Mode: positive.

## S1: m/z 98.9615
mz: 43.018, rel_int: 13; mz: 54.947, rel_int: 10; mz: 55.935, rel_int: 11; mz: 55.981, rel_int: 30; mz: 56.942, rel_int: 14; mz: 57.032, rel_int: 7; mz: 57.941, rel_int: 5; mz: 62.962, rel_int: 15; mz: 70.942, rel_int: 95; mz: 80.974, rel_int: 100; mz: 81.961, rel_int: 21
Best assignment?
Likely inorganic or metal-containing ion. Estimated probability 0.80.

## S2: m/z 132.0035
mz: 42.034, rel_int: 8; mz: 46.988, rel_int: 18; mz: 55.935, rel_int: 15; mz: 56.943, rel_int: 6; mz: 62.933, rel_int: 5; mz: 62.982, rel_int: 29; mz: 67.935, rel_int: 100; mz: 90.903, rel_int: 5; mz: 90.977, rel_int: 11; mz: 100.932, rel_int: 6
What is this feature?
Likely inorganic or metal-containing ion. Estimated probability 0.80.

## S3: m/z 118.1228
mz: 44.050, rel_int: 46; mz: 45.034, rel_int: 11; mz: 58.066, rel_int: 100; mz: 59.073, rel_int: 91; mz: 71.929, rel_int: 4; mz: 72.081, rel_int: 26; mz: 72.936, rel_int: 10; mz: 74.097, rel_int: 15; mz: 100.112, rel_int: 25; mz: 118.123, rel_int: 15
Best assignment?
Likely N,N-Diethylethanolamine, CCN(CC)CCO (C6H15NO, [M+H]+). Estimated probability 0.80.
Candidates for C6H15NO [M+H]+, with the chance of each: 80% N,N-Diethylethanolamine, CCN(CC)CCO | 20% none of these
Fragment ions: m/z 44.050 C2H6N+ (C4H10O lost) | m/z 45.034 C2H5O+ (C4H11N lost) | m/z 58.066 C3H8N+ (C3H8O lost) | m/z 72.081 C4H10N+ (C2H6O lost) | m/z 74.097 C4H12N+ (C2H4O lost) | m/z 100.112 C6H14N+ (H2O lost) | m/z 118.123 precursor

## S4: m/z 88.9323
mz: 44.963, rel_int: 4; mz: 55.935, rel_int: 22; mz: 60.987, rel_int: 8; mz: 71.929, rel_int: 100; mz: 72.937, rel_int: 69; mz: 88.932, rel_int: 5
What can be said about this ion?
Likely inorganic or metal-containing ion. Estimated probability 0.80.

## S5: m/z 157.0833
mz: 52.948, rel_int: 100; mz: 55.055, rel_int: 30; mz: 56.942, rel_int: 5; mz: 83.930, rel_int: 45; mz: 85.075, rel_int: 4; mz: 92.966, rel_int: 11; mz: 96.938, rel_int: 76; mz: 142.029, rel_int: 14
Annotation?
Likely inorganic or metal-containing ion. Estimated probability 0.80.

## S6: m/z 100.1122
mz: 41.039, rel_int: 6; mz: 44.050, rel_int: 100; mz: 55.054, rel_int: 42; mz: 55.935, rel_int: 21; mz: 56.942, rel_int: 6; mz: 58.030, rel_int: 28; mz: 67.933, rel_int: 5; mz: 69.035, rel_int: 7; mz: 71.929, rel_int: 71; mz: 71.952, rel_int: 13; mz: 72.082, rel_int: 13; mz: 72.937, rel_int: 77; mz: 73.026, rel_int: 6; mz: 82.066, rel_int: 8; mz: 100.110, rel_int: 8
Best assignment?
C6H14N+; most likely C6H13N as [M+H]+. No structure assigned.

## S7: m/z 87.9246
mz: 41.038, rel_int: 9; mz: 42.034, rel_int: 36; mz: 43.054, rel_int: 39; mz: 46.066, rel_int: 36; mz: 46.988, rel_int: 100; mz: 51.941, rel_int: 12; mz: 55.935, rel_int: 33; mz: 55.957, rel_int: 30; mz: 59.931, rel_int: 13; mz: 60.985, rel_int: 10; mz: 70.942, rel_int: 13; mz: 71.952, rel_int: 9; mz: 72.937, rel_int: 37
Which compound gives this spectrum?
No annotation.

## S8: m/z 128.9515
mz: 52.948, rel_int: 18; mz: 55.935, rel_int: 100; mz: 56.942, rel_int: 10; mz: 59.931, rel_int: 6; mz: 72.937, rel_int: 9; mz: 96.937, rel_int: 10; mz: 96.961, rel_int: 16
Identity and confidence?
Likely inorganic or metal-containing ion. Estimated probability 0.80.

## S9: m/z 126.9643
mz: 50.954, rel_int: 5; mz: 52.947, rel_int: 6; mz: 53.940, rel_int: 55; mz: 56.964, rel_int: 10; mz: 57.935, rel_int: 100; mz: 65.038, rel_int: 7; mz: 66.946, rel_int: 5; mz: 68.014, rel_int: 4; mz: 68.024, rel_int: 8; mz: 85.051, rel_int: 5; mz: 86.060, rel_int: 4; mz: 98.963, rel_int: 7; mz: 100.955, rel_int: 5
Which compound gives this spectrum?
Likely inorganic or metal-containing ion. Estimated probability 0.80.

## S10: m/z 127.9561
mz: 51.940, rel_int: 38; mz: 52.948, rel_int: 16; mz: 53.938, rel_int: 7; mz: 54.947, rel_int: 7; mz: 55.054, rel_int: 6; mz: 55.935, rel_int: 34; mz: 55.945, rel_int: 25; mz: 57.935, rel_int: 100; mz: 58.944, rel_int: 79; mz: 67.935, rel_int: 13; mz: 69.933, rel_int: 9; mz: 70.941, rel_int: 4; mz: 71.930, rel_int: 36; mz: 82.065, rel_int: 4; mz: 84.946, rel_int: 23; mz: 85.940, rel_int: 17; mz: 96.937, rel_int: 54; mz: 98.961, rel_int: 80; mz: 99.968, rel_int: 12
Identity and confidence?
Likely inorganic or metal-containing ion. Estimated probability 0.80.

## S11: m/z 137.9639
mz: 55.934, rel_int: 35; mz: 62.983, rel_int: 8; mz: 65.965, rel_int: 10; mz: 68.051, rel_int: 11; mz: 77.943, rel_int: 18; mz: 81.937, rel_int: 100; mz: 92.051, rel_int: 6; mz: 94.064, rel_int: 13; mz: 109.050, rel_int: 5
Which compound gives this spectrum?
Likely inorganic or metal-containing ion. Estimated probability 0.80.

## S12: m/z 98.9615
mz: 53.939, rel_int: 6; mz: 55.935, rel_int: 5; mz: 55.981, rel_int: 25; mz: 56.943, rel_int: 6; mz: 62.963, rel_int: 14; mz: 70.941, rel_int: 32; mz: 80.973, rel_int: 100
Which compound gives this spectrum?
Likely inorganic or metal-containing ion. Estimated probability 0.80.

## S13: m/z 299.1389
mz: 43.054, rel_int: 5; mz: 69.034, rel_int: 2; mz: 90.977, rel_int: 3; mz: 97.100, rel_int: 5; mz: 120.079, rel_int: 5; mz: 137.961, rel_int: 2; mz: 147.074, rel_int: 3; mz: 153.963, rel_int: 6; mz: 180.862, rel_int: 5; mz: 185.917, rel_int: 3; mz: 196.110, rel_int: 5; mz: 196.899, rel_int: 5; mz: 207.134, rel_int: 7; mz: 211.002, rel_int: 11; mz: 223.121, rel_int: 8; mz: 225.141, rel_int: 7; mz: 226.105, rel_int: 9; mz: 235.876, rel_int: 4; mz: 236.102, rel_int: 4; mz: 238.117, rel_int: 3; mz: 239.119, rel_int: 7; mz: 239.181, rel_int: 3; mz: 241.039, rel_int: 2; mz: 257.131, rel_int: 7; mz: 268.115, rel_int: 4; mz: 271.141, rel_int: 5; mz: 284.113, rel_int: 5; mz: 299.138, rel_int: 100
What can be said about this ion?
Fragments with one fitting formula: 97.100 C7H13+, 43.054 C3H7+.

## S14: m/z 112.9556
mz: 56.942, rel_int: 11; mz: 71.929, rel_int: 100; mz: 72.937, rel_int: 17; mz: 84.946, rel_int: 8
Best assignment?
Likely inorganic or metal-containing ion. Estimated probability 0.80.

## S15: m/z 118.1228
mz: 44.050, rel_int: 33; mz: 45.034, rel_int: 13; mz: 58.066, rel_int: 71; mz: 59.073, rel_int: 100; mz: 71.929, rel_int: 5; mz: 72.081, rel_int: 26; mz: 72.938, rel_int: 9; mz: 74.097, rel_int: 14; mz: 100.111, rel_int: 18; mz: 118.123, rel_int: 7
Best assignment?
Likely N,N-Diethylethanolamine, CCN(CC)CCO (C6H15NO, [M+H]+). Class: Organonitrogen compounds. Estimated probability 0.80.
Candidates for C6H15NO [M+H]+, with the chance of each: 80% N,N-Diethylethanolamine, CCN(CC)CCO | 20% none of these
Fragment ions: m/z 44.050 C2H6N+ (C4H10O lost) | m/z 45.034 C2H5O+ (C4H11N lost) | m/z 58.066 C3H8N+ (C3H8O lost) | m/z 72.081 C4H10N+ (C2H6O lost) | m/z 74.097 C4H12N+ (C2H4O lost) | m/z 100.111 C6H14N+ (H2O lost) | m/z 118.123 precursor

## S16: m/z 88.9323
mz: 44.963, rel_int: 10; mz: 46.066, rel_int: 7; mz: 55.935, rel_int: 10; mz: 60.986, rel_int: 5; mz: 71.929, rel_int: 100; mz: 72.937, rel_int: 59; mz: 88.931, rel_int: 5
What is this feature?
Likely inorganic or metal-containing ion. Estimated probability 0.80.

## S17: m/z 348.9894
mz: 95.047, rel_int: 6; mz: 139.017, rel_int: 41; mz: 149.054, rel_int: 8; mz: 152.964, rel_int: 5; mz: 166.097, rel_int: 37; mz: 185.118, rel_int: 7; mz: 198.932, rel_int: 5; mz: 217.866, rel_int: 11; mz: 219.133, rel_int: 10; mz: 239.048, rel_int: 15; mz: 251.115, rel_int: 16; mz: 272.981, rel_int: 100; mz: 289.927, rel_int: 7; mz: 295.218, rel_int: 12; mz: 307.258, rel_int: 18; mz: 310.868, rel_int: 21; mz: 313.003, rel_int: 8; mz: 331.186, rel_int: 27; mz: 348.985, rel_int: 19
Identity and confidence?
Tentatively Tris(1-chloro-2-propyl)phosphate, CC(CCl)OP(=O)(OC(C)CCl)OC(C)CCl or a related isomer (C9H18Cl3O4P, [M+Na]+). Much of the strong signal is not assigned to this ion.

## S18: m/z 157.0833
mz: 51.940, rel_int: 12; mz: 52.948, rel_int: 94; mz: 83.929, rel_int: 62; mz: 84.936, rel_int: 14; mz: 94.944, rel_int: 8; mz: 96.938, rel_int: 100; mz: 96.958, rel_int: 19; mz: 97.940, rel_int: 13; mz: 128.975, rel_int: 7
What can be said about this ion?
Likely inorganic or metal-containing ion. Estimated probability 0.80.

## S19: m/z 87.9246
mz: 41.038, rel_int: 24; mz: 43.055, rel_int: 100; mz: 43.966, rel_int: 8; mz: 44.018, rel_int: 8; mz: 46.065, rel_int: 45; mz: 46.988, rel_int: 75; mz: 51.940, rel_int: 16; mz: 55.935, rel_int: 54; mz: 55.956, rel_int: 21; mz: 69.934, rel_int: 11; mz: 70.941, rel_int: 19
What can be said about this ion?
Not annotated.

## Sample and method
Organism or sample type: Homo sapiens
Acquired on: 6545 Q-TOF LC/MS
Dataset: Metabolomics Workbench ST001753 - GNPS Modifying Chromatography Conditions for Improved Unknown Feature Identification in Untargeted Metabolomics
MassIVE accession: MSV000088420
